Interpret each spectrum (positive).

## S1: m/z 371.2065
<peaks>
• 72.0447:136
• 85.0286:247 "C4H5O2+"
• 114.0915:201
• 132.1020:328
• 151.1120:178 "C10H15O+"
• 165.1276:466 "C11H17O+"
• 191.1432:166 "C13H19O+ loss of C6H12O6"
• 209.1538:1000 "C13H21O2+ loss of C6H10O5"
• 216.1597:399
• 217.1631:393
</peaks>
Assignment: Best ion formula, uncertain: C19H31O7+. RT = 523 s

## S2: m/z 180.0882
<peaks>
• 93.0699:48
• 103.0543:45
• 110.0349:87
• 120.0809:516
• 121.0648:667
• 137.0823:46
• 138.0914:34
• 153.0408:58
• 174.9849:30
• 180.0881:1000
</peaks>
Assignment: Best ion formula, uncertain: C7H10N5O+. RT = 448 s

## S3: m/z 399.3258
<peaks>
• 81.0701:264 "C6H9+"
• 133.1013:179 "C10H13+"
• 157.1013:258 "C12H13+"
• 159.1171:217 "C12H15+"
• 253.1951:251 "C19H25+ loss of C8H18O2"
• 255.2108:224 "C19H27+ loss of C8H16O2"
• 271.2056:264 "C19H27O+ loss of C8H16O"
• 355.0815:1000
• 381.3152:366 "C27H41O+ loss of H2O"
• 399.3246:490 "C27H43O2+ precursor"
</peaks>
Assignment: The ion is C27H43O2+. Class: Steroids and steroid derivatives. RT = 519 s.
Structure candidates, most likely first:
- CC1=C(CCC(C)C)OC2CC3C4CC=C5CC(O)CCC5(C)C4CCC3(C)C12 as [M+H]+: 9%
- CC(C(=O)CCC(C)C)=C1CCC2C3CC=C4CC(O)CCC4(C)C3CCC12C as [M+H]+: 8%
- CC(CO)CCC(O)C(C)C1C(O)CC2C3CC=C4CC(O)CCC4(C)C3CCC21C as [M+H-2H2O]+: 6%
- CC(=O)CCCC=C(C)C1CCC2C3CC=C4CC(O)CCC4(C)C3CCC12C as [M+H]+: 4%
- other: 73%

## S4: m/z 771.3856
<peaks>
• 70.0655:493 "C4H8N+"
• 116.0706:91 "C5H10NO2+"
• 118.0685:1000 "C5H12NS+"
• 163.0901:189 "C6H15N2OS+"
• 213.1234:296
• 246.1271:110
• 274.1218:441
• 373.1908:345
• 531.2752:85
• 559.2703:167
</peaks>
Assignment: Likely formula C37H54N8O8S ([M+H]+, ion C37H55N8O8S+). RT = 504 s.
Structure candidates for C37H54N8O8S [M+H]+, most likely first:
- CNC(CCSC)C(=O)NC(CCC(N)=O)C(=O)NC(C(=O)NC(Cc1c[nH]c2ccccc12)C(=O)N1CCCC1C(=O)N1CCCC1C(=O)O)C(C)C (in silico): 11%
- other: 89%

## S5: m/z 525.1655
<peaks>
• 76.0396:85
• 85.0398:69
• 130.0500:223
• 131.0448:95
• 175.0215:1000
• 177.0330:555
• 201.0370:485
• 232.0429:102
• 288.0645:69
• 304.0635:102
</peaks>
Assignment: Fragments with one fitting formula: 130.0500 C5H8NO3+, 85.0398 C3H5N2O+, 76.0396 C2H6NO2+. No confident formula. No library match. RT = 489 s

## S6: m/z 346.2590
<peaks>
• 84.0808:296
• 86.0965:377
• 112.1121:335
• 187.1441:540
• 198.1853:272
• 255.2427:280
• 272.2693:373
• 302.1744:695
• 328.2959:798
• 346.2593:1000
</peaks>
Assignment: Fragments with one fitting formula: 112.1121 C7H14N+, 86.0965 C5H12N+, 84.0808 C5H10N+. No confident formula. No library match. RT = 481 s

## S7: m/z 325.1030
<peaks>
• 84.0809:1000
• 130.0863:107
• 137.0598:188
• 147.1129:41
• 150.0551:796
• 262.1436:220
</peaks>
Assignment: Ranked ion formulas (unconfirmed): C14H17N2O7+ 0.72. The first would be C14H16N2O7 as [M+H]+. Under C14H17N2O7+: assigned ions: 150.0551 C8H8NO2+, 137.0598 C8H9O2+, 130.0863 C6H12NO2+, 84.0809 C5H10N+. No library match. RT = 463 s

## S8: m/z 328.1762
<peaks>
• 70.0655:541 "C4H8N+"
• 81.0701:350 "C6H9+"
• 84.0810:833 "C5H10N+"
• 86.0966:865 "C5H12N+"
• 120.0809:1000 "C8H10N+"
• 123.1169:357 "C9H15+"
• 127.0866:272
• 143.0943:292
• 145.0497:357 "C6H9O4+ loss of C10H17NO2"
• 202.1075:508 "C9H16NO4+ loss of C7H10O2"
</peaks>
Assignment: Best ion formula, uncertain: C16H26NO6+. This spectrum alone may not be enough to confirm it. RT = 475 s

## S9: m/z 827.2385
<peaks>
• 85.0285:137 "C4H5O2+"
• 401.1034:140 "C24H17O6+"
• 403.0817:339 "C23H15O7+"
• 404.0895:164 "C23H16O7+•"
• 419.1128:244 "C24H19O7+"
• 427.0813:169 "C25H15O7+"
• 445.0923:558 "C25H17O8+"
• 461.1234:96 "C26H21O8+"
• 503.1340:1000 "C28H23O9+"
• 665.1874:571 "C34H33O14+ loss of C6H10O5"
</peaks>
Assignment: Likely formula C40H42O19 ([M+H]+, ion C40H43O19+). RT = 517 s

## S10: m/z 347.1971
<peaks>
• 72.0811:140 "C4H10N+"
• 97.0649:691 "C6H9O+"
• 136.0620:155
• 161.0236:133 "C9H5O3+ loss of C10H22N2O"
• 163.0392:349 "C9H7O3+ loss of C10H20N2O"
• 173.0236:232
• 215.0706:558 "C13H11O3+ loss of C6H16N2O"
• 259.0965:1000 "C15H15O4+ loss of C4H12N2"
• 330.1700:91 "C19H24NO4+ loss of NH3"
• 347.1972:537 "C19H27N2O4+ precursor"
</peaks>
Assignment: Likely formula C19H26N2O4 ([M+H]+, ion C19H27N2O4+). RT = 488 s

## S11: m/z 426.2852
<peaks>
• 86.0602:367 "C4H8NO+"
• 87.0442:317 "C4H7O2+"
• 98.0601:140 "C5H8NO+"
• 121.0649:185 "C8H9O+"
• 145.0285:233 "C9H5O2+"
• 156.1021:767 "C8H14NO2+"
• 174.1126:1000 "C8H16NO3+"
• 177.0547:484 "C10H9O3+"
• 226.1440:149 "C12H20NO3+"
• 272.1855:276 "C14H26NO4+ loss of C9H14O2"
</peaks>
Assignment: Best ion formula, uncertain: C23H40NO6+. RT = 549 s

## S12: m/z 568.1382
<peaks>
• 130.0499:274 "C5H8NO3+"
• 131.0452:182 "C4H7N2O3+"
• 136.0394:205 "C7H6NO2+"
• 140.0165:195 "C6H6NOS+"
• 142.0322:167 "C6H8NOS+"
• 177.0330:1000
• 185.0380:155
• 231.0435:489
• 243.0441:188
• 421.0849:289
</peaks>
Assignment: Best ion formula, uncertain: C19H30N5O11S2+. This ion alone may not settle the call. RT = 507 s

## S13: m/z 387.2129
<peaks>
• 70.0654:61 "C4H8N+"
• 72.0811:42 "C4H10N+"
• 86.0965:84 "C5H12N+"
• 100.1121:84 "C6H14N+"
• 121.0649:694 "C8H9O+"
• 138.0914:154 "C8H12NO+"
• 180.1021:1000 "C10H14NO2+"
</peaks>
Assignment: Likely formula C18H27NO7 ([M+NH4]+, ion C18H31N2O7+). RT = 461 s

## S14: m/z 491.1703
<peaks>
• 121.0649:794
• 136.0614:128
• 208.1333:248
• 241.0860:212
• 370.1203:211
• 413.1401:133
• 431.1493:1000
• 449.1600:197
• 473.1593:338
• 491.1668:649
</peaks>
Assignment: Neutral losses: H2O to 473.1593, C2H2O to 449.1600, C2H4O2 to 431.1493. Fragments with one fitting formula: 121.0649 C8H9O+. No confident formula. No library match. RT = 530 s

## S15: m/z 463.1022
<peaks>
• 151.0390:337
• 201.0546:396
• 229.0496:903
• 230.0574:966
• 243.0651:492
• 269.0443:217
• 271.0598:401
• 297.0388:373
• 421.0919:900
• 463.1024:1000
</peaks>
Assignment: Neutral losses: C2H2O to 421.0919. Ranked ion formulas (unconfirmed): C25H19O9+ 0.86; C17H23N2O11S+ 0.10. Under C25H19O9+: fragment formulas: 421.0919 C23H17O8+, 297.0388 C16H9O6+, 271.0598 C15H11O5+, 269.0443 C15H9O5+, 243.0651 C14H11O4+, 229.0496 C13H9O4+, 201.0546 C12H9O3+, 151.0390 C8H7O3+. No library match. RT = 552 s

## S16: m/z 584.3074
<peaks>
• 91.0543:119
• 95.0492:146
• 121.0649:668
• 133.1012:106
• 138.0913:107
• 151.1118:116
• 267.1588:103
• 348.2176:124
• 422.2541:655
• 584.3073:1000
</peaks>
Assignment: Neutral losses: C6H10O5 to 422.2541. Ranked ion formulas (unconfirmed): C29H46NO11+ 0.72. Under C29H46NO11+: fragment formulas: 422.2541 C23H36NO6+, 348.2176 C20H30NO4+, 267.1588 C15H23O4+, 151.1118 C10H15O+, 133.1012 C10H13+, 121.0649 C8H9O+, 95.0492 C6H7O+, 91.0543 C7H7+. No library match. RT = 491 s

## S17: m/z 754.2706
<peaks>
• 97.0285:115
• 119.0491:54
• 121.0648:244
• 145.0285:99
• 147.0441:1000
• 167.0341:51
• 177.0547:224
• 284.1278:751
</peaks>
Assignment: Fragments with one fitting formula: 121.0648 C8H9O+, 97.0285 C5H5O2+. Ranked ion formulas (unconfirmed): C38H44NO15+ 0.49. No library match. RT = 545 s

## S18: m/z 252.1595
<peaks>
• 121.0649:1000 "C8H9O+ loss of C6H13NO2"
• 136.0621:74
• 163.0392:83
• 164.0425:168
• 180.1021:63 "C10H14NO2+ loss of C4H8O"
• 207.0807:172
• 208.1334:290 "C12H18NO2+ loss of C2H4O"
• 234.1132:75
• 234.1489:72 "C14H20NO2+ loss of H2O"
• 252.1620:146 "C14H22NO3+ precursor"
</peaks>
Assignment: Likely formula C14H21NO3 ([M+H]+, ion C14H22NO3+). RT = 440 s

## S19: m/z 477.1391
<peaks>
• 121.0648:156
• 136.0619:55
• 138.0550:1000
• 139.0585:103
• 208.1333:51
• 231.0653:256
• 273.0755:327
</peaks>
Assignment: Fragments with one fitting formula: 138.0550 C7H8NO2+, 136.0619 C5H6N5+, 121.0648 C8H9O+. Ranked ion formulas (unconfirmed): C16H25N6O9S+ 0.12. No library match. RT = 549 s

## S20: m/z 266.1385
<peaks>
• 138.0550:129 "C7H8NO2+ loss of C7H12O2"
• 145.0285:245 "C9H5O2+ loss of C5H15NO2"
• 146.0319:384
• 150.0543:107 "C8H8NO2+ loss of C6H12O2"
• 168.0657:595 "C8H10NO3+ loss of C6H10O"
• 177.0547:472 "C10H9O3+ loss of C4H11NO"
• 178.0581:1000
• 248.1281:157 "C14H18NO3+ loss of H2O"
• 249.1314:108
• 266.1377:212 "C14H20NO4+ precursor"
</peaks>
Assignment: The ion is C14H20NO4+. RT = 458 s

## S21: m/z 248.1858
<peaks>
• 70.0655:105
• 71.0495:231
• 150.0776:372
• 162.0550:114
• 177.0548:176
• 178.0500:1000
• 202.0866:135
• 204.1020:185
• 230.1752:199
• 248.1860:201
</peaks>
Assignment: Best ion formula, uncertain: C12H26NO4+. This ion alone may not settle the call. RT = 446 s

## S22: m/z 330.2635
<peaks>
• 81.0701:181 "C6H9+"
• 93.0700:130 "C7H9+"
• 95.0856:190 "C7H11+"
• 117.0336:100 "C8H5O+"
• 121.0649:143 "C8H9O+"
• 145.0285:429
• 177.0548:755
• 250.2530:145 "C17H32N+ loss of CH4O4"
• 312.2528:1000 "C18H34NO3+ loss of H2O"
• 330.2633:100 "C18H36NO4+ precursor"
</peaks>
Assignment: Likely formula C18H35NO4 ([M+H]+, ion C18H36NO4+). RT = 499 s.
Structure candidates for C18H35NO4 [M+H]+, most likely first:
- CC1NC(CCCCCCCCCC(O)CC(=O)O)CCC1O: 24%
- CC(O)C1CCC(CCCCCCCCCC(O)CC(=O)O)N1: 10%
- other: 66%

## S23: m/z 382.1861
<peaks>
• 79.0544:205 "C6H7+"
• 93.0699:246 "C7H9+"
• 124.0394:261 "C6H6NO2+"
• 140.0342:158 "C6H6NO3+"
• 147.1168:183 "C11H15+"
• 171.1169:179 "C13H15+"
• 207.1381:224 "C13H19O2+ loss of C6H9NO5"
• 354.2066:225
• 364.1755:177 "C19H26NO6+ loss of H2O"
• 382.1866:1000 "C19H28NO7+ precursor"
</peaks>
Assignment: Best ion formula, uncertain: C19H28NO7+. RT = 554 s

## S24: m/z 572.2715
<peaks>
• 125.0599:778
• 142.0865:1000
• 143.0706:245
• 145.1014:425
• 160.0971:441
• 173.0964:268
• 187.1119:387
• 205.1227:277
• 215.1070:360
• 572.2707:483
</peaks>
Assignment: Ranked ion formulas (unconfirmed): C27H42NO12+ 0.87. Under C27H42NO12+: fragment formulas: 215.1070 C14H15O2+, 205.1227 C13H17O2+, 187.1119 C13H15O+, 173.0964 C12H13O+, 160.0971 C7H14NO3+, 145.1014 C11H13+, 143.0706 C7H11O3+, 142.0865 C7H12NO2+, 125.0599 C7H9O2+. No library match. RT = 491 s

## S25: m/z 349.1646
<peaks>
• 79.0544:50 "C6H7+"
• 81.0701:54 "C6H9+"
• 93.0699:41 "C7H9+"
• 105.0700:49 "C8H9+"
• 107.0856:48 "C8H11+"
• 135.0441:113 "C8H7O2+"
• 145.0285:99 "C9H5O2+"
• 145.1013:55 "C11H13+"
• 163.0391:1000 "C9H7O3+ loss of C10H18O3"
• 275.2003:56
</peaks>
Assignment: Likely formula C19H24O6 ([M+H]+, ion C19H25O6+). RT = 539 s

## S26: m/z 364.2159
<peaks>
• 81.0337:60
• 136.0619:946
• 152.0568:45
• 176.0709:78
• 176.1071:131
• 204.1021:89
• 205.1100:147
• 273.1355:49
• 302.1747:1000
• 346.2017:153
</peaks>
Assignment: Fragments with one fitting formula: 136.0619 C5H6N5+, 81.0337 C5H5O+. No confident formula. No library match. RT = 508 s

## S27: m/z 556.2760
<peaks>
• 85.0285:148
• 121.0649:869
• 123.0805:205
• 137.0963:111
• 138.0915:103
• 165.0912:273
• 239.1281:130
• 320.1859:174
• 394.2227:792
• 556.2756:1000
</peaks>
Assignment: Neutral losses: C6H10O5 to 394.2227. Ranked ion formulas (unconfirmed): C27H42NO11+ 0.84. Under C27H42NO11+: main product ions: 394.2227 C21H32NO6+, 320.1859 C18H26NO4+, 239.1281 C13H19O4+, 165.0912 C10H13O2+, 138.0915 C8H12NO+, 137.0963 C9H13O+, 123.0805 C8H11O+, 121.0649 C8H9O+, 85.0285 C4H5O2+. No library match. RT = 472 s

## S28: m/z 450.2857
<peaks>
• 121.0648:189 "C8H9O+"
• 138.0550:1000 "C7H8NO2+"
• 287.0547:45
• 288.0580:103
</peaks>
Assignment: Best ion formula, uncertain: C25H40NO6+. RT = 531 s

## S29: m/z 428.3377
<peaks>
• 81.0700:31 "C6H9+"
• 87.0441:50 "C4H7O2+"
• 93.0699:33 "C7H9+"
• 97.1012:45 "C7H13+"
• 102.0914:337 "C5H12NO+"
• 104.0706:82 "C4H10NO2+"
• 104.1070:137 "C5H14NO+"
• 121.0648:83 "C8H9O+"
• 125.0963:29 "C8H13O+"
• 428.3373:1000 "C24H46NO5+ precursor"
</peaks>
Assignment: Best ion formula, uncertain: C24H46NO5+. RT = 539 s

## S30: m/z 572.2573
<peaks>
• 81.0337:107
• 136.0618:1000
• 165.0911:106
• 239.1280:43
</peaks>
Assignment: Ranked ion formulas (unconfirmed): C31H32F2N7O2+ 0.83; C24H38N5O11+ 0.17. The first would be C31H31F2N7O2 as [M+H]+. Under C31H32F2N7O2+: assigned ions: 165.0911 C10H13O2+, 136.0618 C5H6N5+, 81.0337 C5H5O+. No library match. RT = 463 s

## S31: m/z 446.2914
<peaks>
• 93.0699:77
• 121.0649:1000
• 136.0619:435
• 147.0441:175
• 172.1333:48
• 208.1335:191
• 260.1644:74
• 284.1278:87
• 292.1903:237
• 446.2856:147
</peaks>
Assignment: Fragments with one fitting formula: 136.0619 C5H6N5+, 121.0649 C8H9O+, 93.0699 C7H9+. No confident formula. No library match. RT = 545 s

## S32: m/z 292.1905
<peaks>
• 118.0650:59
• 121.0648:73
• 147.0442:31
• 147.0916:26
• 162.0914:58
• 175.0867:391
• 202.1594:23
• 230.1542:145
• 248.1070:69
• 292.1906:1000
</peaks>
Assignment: Likely formula C17H25NO3 ([M+H]+, ion C17H26NO3+). RT = 499 s

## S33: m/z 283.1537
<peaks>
• 93.0700:346 "C7H9+ loss of C8H14O5"
• 95.0856:360 "C7H11+ loss of C8H12O5"
• 107.0856:284 "C8H11+ loss of C7H12O5"
• 135.1169:594 "C10H15+ loss of C5H8O5"
• 145.1013:395 "C11H13+ loss of C4H10O5"
• 147.0442:563 "C9H7O2+ loss of C6H16O3"
• 148.0475:512
• 163.1119:817 "C11H15O+ loss of C4H8O4"
• 227.1281:1000 "C12H19O4+ loss of C3H4O"
• 283.1523:325 "C15H23O5+ precursor"
</peaks>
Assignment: Likely formula C15H22O5 ([M+H]+, ion C15H23O5+). RT = 526 s

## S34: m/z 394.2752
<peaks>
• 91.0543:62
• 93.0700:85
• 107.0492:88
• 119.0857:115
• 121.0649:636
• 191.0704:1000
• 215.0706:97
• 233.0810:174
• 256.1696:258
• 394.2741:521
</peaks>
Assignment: Fragments with one fitting formula: 121.0649 C8H9O+, 119.0857 C9H11+, 107.0492 C7H7O+, 93.0700 C7H9+, 91.0543 C7H7+. No confident formula. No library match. RT = 536 s

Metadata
Source: Solanum lycopersicum
Acquired on: Q Exactive
Sample: material: Leaves; method: Scherzo column, positive ESI, Q Exactive; extract: methanol-water (1:1)
Dataset: Tomato Endophyte Positive Mode
Tags: Tomato, Endophyte
MassIVE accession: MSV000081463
